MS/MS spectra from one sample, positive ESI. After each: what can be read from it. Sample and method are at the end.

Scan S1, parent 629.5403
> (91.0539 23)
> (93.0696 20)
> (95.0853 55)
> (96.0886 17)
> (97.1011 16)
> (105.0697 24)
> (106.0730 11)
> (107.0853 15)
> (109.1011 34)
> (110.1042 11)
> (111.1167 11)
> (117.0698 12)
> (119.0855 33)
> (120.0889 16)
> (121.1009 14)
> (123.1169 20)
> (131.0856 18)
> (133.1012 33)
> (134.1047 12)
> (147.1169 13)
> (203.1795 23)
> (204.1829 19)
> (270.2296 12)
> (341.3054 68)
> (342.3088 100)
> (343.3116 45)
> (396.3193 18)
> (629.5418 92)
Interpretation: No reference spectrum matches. No confident formula. Fragments with one fitting formula: 147.1169 C11H15+, 133.1012 C10H13+, 131.0856 C10H11+, 123.1169 C9H15+, 121.1009 C9H13+, 119.0855 C9H11+, 117.0698 C9H9+, 111.1167 C8H15+, 109.1011 C8H13+, 107.0853 C8H11+, 105.0697 C8H9+, 97.1011 C7H13+, 95.0853 C7H11+, 93.0696 C7H9+, 91.0539 C7H7+. Eluted at 1026 s.

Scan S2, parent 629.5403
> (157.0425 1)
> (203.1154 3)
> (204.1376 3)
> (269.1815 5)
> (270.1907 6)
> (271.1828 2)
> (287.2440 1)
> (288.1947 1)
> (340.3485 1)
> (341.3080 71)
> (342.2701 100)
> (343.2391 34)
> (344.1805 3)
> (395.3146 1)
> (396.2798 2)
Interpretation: Tentative composition C41H71O4+. What was isolated is the M+2 isotope of that ion. Eluted at 1026 s.

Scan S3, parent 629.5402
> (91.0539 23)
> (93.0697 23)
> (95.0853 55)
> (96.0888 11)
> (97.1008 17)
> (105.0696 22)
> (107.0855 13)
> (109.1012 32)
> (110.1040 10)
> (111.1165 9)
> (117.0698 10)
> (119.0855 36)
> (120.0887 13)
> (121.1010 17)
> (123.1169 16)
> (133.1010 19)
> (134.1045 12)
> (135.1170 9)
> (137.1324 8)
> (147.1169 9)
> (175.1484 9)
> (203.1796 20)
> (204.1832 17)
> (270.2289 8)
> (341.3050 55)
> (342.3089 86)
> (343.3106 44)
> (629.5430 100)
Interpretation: Tentative composition C41H71O4+. Likely class: Glycerolipids. What was isolated is the M+2 isotope of that ion. Eluted at 1034 s.

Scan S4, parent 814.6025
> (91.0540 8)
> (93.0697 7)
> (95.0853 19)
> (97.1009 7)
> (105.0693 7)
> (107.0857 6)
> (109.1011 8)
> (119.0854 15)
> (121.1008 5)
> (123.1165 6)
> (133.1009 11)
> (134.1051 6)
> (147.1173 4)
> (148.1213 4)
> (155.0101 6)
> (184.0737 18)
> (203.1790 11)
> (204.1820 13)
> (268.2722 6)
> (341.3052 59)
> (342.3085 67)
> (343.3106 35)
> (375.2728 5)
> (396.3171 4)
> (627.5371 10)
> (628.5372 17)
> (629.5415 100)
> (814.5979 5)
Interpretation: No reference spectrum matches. No confident formula. Fragments with one fitting formula: 133.1009 C10H13+, 123.1165 C9H15+, 121.1008 C9H13+, 119.0854 C9H11+, 109.1011 C8H13+, 107.0857 C8H11+, 105.0693 C8H9+, 97.1009 C7H13+, 95.0853 C7H11+, 93.0697 C7H9+, 91.0540 C7H7+. Eluted at 1042 s.

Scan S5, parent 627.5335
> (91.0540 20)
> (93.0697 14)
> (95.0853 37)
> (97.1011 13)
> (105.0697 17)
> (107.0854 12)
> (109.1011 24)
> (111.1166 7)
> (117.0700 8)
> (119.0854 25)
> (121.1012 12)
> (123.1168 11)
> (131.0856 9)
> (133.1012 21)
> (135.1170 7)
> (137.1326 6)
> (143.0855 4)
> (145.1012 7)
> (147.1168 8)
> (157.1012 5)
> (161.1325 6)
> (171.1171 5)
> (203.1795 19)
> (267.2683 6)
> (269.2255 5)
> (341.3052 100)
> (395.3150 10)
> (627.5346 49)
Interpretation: Tentative composition C41H71O4+. Eluted at 1054 s.
Assigned peaks: 627.5346 precursor; 395.3150 C24H43O4+; 341.3052 C21H41O3+; 269.2255 C20H29+; 267.2683 C18H35O+; 203.1795 C15H23+; 171.1171 C13H15+; 161.1325 C12H17+; 157.1012 C12H13+; 147.1168 C11H15+; 145.1012 C11H13+; 143.0855 C11H11+; 137.1326 C10H17+; 135.1170 C10H15+; 133.1012 C10H13+; 131.0856 C10H11+; 123.1168 C9H15+; 121.1012 C9H13+; 119.0854 C9H11+; 117.0700 C9H9+; 111.1166 C8H15+; 109.1011 C8H13+; 107.0854 C8H11+; 105.0697 C8H9+; 97.1011 C7H13+; 95.0853 C7H11+; 93.0697 C7H9+; 91.0540 C7H7+

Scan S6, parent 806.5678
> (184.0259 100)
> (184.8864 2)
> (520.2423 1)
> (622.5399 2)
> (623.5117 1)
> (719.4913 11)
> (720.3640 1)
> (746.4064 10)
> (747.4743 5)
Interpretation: Tentative composition C46H81NO8P+. This scan alone may not settle the call. Some main peaks are unassigned, so the spectrum may be mixed. Eluted at 1059 s.

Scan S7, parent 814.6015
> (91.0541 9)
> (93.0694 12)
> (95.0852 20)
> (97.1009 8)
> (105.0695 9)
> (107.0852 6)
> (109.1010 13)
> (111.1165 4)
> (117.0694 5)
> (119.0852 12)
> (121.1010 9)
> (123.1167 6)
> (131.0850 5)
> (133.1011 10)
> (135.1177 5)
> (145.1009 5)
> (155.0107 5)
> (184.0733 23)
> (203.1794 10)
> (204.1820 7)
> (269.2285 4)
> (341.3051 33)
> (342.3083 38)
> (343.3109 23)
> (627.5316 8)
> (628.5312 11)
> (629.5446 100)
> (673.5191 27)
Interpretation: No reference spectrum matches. No confident formula. Fragments with one fitting formula: 145.1009 C11H13+, 133.1011 C10H13+, 131.0850 C10H11+, 123.1167 C9H15+, 121.1010 C9H13+, 119.0852 C9H11+, 117.0694 C9H9+, 109.1010 C8H13+, 107.0852 C8H11+, 105.0695 C8H9+, 97.1009 C7H13+, 95.0852 C7H11+, 93.0694 C7H9+, 91.0541 C7H7+. Eluted at 1074 s.

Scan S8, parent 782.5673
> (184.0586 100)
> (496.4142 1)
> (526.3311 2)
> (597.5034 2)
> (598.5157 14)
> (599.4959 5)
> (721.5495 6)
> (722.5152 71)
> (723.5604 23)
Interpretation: Tentative composition C44H81NO8P+. This scan alone may not settle the call. Eluted at 1130 s.

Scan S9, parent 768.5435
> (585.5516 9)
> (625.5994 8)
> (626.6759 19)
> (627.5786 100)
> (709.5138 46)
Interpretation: Tentative composition C43H77NO8P+. What was isolated is the M+2 isotope of that ion. Eluted at 1160 s.

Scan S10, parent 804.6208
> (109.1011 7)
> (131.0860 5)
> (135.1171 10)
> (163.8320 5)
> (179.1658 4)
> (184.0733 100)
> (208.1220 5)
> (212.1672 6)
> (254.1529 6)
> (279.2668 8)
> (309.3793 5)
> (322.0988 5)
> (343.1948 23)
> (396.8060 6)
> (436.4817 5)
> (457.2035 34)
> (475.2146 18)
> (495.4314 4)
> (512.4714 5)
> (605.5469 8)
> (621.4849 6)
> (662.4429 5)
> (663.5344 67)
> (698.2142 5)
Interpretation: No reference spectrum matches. No confident formula. Fragments with one fitting formula: 135.1171 C10H15+, 109.1011 C8H13+. Eluted at 1169 s.

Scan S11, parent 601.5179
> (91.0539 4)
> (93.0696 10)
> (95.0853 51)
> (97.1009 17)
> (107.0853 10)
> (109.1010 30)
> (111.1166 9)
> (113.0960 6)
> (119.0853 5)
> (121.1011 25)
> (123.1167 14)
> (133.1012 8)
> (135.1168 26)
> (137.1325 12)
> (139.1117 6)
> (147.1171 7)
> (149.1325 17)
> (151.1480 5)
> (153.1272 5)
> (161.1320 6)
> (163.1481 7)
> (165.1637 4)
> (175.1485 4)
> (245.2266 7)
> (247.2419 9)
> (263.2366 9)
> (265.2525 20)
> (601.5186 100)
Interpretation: C39H69O4+; most likely C39H70O5 as [M+H-H2O]+. No structure assigned. Eluted at 1178 s.
Assigned peaks: 601.5186 precursor; 265.2525 C18H33O+; 263.2366 C18H31O+; 247.2419 C18H31+; 245.2266 C18H29+; 175.1485 C13H19+; 165.1637 C12H21+; 163.1481 C12H19+; 161.1320 C12H17+; 153.1272 C10H17O+; 151.1480 C11H19+; 149.1325 C11H17+; 147.1171 C11H15+; 139.1117 C9H15O+; 137.1325 C10H17+; 135.1168 C10H15+; 133.1012 C10H13+; 123.1167 C9H15+; 121.1011 C9H13+; 119.0853 C9H11+; 113.0960 C7H13O+; 111.1166 C8H15+; 109.1010 C8H13+; 107.0853 C8H11+; 97.1009 C7H13+; 95.0853 C7H11+; 93.0696 C7H9+; 91.0539 C7H7+

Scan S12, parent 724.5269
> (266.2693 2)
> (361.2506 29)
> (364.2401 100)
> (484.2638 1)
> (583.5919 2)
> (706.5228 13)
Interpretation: The ion is C41H75NO7P+. This scan alone may not settle the call. Eluted at 1205 s.
Assigned peaks: 361.2506 C19H38O4P+

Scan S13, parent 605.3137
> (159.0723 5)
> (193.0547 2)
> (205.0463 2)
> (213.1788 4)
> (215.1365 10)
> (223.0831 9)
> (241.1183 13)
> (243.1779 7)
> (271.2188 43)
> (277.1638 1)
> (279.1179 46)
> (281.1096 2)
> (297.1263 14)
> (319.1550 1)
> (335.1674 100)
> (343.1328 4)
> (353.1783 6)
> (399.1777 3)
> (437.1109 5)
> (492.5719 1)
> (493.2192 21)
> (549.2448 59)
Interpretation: Likely Bis (2,4-di-tert-butylphenyl) pentaerythritol diphosphite, CC(C)(C)c1ccc(OP2OCC3(CO2)COP(Oc2ccc(C(C)(C)C)cc2C(C)(C)C)OC3)c(C(C)(C)C)c1 (C33H50O6P2, [M+H]+). This scan alone may not settle the call. Eluted at 1207 s.
Assigned peaks: 297.1263 C22H17O+
Candidates for C33H50O6P2 [M+H]+, with the chance of each: Bis (2,4-di-tert-butylphenyl) pentaerythritol diphosphite, CC(C)(C)c1ccc(OP2OCC3(CO2)COP(Oc2ccc(C(C)(C)C)cc2C(C)(C)C)OC3)c(C(C)(C)C)c1: 0.73; other: 0.27

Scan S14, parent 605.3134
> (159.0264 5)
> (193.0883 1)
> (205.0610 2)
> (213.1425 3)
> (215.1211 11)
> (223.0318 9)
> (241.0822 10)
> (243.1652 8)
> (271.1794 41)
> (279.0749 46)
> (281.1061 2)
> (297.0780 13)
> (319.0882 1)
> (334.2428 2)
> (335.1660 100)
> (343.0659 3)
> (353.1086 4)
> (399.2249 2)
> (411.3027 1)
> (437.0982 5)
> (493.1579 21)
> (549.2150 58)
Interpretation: The ion is C33H51O6P2+. This scan alone may not settle the call. Eluted at 1216 s.

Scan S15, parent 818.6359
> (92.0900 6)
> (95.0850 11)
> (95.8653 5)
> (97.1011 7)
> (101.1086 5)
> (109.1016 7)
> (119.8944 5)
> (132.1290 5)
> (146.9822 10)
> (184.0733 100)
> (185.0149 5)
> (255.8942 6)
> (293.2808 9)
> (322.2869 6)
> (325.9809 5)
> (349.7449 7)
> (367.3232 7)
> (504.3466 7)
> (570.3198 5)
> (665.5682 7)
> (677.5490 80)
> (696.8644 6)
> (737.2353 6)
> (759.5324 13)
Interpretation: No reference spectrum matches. No confident formula. Fragments with one fitting formula: 109.1016 C8H13+, 97.1011 C7H13+, 95.0850 C7H11+. Eluted at 1246 s.

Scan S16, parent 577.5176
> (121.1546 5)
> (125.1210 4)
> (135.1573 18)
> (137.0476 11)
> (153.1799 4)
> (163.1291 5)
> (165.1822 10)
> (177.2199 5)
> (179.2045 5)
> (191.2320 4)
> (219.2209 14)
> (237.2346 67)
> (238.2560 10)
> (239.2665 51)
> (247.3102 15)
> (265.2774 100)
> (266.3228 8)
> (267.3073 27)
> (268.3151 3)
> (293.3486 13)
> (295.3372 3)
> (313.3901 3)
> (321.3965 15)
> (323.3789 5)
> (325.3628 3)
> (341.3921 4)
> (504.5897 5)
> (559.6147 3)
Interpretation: The ion is C37H69O4+. This scan alone may not settle the call. Eluted at 1251 s.

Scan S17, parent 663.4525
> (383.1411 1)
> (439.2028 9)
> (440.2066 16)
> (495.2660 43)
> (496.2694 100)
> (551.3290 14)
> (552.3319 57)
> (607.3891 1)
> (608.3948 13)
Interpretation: Likely Tris(2,4-di-tert-butylphenyl)phosphate, CC(C)(C)c1ccc(OP(=O)(Oc2ccc(C(C)(C)C)cc2C(C)(C)C)Oc2ccc(C(C)(C)C)cc2C(C)(C)C)c(C(C)(C)C)c1 (C42H63O4P, [M+H]+). Eluted at 1264 s.

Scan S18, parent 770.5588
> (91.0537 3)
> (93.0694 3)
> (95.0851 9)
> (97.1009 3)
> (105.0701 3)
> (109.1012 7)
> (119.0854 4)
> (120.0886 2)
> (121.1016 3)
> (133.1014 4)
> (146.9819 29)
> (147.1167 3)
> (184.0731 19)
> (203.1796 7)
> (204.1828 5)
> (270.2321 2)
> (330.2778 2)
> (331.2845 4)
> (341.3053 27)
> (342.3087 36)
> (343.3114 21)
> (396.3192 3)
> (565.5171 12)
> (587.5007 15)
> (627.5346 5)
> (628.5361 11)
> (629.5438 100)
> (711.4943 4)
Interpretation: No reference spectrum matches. No confident formula. Fragments with one fitting formula: 109.1012 C8H13+, 95.0851 C7H11+. Eluted at 1265 s.

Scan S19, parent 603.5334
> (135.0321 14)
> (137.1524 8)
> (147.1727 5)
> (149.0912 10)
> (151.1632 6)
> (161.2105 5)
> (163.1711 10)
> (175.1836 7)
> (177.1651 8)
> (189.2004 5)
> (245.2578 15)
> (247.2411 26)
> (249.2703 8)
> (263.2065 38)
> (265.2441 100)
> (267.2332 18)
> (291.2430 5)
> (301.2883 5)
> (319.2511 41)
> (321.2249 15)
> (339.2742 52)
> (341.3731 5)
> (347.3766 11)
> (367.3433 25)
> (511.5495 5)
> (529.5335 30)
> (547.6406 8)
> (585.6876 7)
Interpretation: Tentative composition C39H71O4+. This scan alone may not settle the call. Eluted at 1268 s.

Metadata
Species: Homo sapiens
Mass spectrometer: LTQ Orbitrap Velos
Study design: Lipidomics of human cell lines to see how Zika virus infection changes host lipids, especially sphingolipids. Huh7 cells were mock or Zika infected for 24 and 48 h, HEK293T cells expressed ZIKV NS4B versus empty vector, and Huh7 cells were treated with sphingolipid synthesis inhibitors versus vehicle.
This injection: material: cultured cells (lipid extract); treatment: mock infection; method: positive ion mode lipidomics, LC-MS/MS; strain: Huh7 cell line; time: 24 h post infection
Data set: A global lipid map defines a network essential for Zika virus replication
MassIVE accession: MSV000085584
